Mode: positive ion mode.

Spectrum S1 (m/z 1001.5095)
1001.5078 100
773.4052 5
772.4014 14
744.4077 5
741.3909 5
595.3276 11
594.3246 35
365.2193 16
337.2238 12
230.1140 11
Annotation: Tentatively CCC(C)C(NC(=O)C1CCCN1C(=O)CNC(=O)C1CCCN1C(=O)C(Cc1ccccc1)NC(=O)C1CCCN1C(=O)C(N)Cc1ccc(O)cc1)C(=O)N1CCCC1C(=O)NC(CC(N)=O)C(=O)O or a related isomer (C50H68N10O12, [M+H]+). Class: Carboxylic acids and derivatives. RT 4.3 min.
Ranked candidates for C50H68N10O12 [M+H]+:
- 38% CCC(C)C(NC(=O)C1CCCN1C(=O)CNC(=O)C1CCCN1C(=O)C(Cc1ccccc1)NC(=O)C1CCCN1C(=O)C(N)Cc1ccc(O)cc1)C(=O)N1CCCC1C(=O)NC(CC(N)=O)C(=O)O
- 62% none of these

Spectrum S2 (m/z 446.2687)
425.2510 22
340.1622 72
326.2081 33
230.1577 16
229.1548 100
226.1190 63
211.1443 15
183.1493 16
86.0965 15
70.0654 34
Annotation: By mass alone: 86.0965 C5H12N+, 70.0654 C4H8N+. Commonly read as 86.0965 (leucine or isoleucine immonium), 70.0654 (proline immonium), though other structures fit. Formula: undetermined. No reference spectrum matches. RT 4.3 min.

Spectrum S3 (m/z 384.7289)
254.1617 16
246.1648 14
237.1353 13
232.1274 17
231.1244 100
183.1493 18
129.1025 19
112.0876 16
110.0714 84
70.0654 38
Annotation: By mass alone: 129.1025 C6H13N2O+, 110.0714 C5H8N3+, 70.0654 C4H8N+. Commonly read as 110.0714 (histidine immonium), 70.0654 (proline immonium), though other structures fit. Formula: undetermined. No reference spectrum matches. RT 4.3 min.

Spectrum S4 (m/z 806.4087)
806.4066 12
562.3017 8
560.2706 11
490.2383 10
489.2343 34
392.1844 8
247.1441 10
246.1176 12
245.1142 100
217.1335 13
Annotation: Tentatively CC(NC(=O)C(NC(=O)C(N)Cc1ccccc1)C(C)C)C(=O)N1CCCC1C(=O)NC(Cc1ccccc1)C(=O)N1CCCC1C(=O)NC(CCC(=O)O)C(=O)O or a related isomer (C41H55N7O10, [M+H]+). Class: Carboxylic acids and derivatives. RT 4.3 min.
Ranked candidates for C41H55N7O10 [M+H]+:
- 60% CC(NC(=O)C(NC(=O)C(N)Cc1ccccc1)C(C)C)C(=O)N1CCCC1C(=O)NC(Cc1ccccc1)C(=O)N1CCCC1C(=O)NC(CCC(=O)O)C(=O)O
- 40% none of these

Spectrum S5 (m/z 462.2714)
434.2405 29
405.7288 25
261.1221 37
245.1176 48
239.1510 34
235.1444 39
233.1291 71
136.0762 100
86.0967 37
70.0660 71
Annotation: Neutral losses: C2H4 to 434.2405. By mass alone: 136.0762 C8H10NO+, 86.0967 C5H12N+. Commonly read as 136.0762 (tyrosine immonium), 86.0967 (leucine or isoleucine immonium), though other structures fit. Formula: undetermined. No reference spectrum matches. RT 4.2 min.

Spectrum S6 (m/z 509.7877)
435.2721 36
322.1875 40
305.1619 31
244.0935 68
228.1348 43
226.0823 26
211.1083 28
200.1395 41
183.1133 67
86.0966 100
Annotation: By mass alone: 86.0966 C5H12N+. Commonly read as 86.0966 (leucine or isoleucine immonium), though other structures fit. Formula: undetermined. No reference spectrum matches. RT 4.3 min.

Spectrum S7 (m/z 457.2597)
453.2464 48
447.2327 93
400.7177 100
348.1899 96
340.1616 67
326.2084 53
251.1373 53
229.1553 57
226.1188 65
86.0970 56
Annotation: By mass alone: 86.0970 C5H12N+. Commonly read as 86.0970 (leucine or isoleucine immonium), though other structures fit. Formula: undetermined. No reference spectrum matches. RT 4.3 min.

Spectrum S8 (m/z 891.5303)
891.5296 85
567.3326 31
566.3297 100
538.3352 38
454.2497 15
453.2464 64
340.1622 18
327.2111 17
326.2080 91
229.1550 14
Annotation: Tentatively CCC(C)C(NC(=O)C(CC(N)=O)NC(=O)C(CCC(N)=O)NC(=O)C1CCCN1C(=O)C(N)CC(C)C)C(=O)N1CCCC1C(=O)N1CCCC1C(=O)NC(CC(C)C)C(=O)O or a related isomer (C42H70N10O11, [M+H]+). RT 4.3 min.
Ranked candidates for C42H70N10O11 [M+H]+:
- 13% CCC(C)C(NC(=O)C(CC(N)=O)NC(=O)C(CCC(N)=O)NC(=O)C1CCCN1C(=O)C(N)CC(C)C)C(=O)N1CCCC1C(=O)N1CCCC1C(=O)NC(CC(C)C)C(=O)O
- 87% none of these

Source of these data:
Source given for the study: food metagenome
Acquired on: maXis
Study design: Untargeted metabolomics of food samples from a human diet study, extracted with ethanol and analysed by LC-MS on a QTOF instrument.
Preparation in this study: Ethanol extraction; C18 reversed-phase UPLC with Bruker maXis Impact QTOF mass spectrometry.
Extract: ethanol
Method: C18 RP-UPLC, Bruker maXis Impact QTOF
Material: food
Dataset: ONR - Human Diet - QTOF
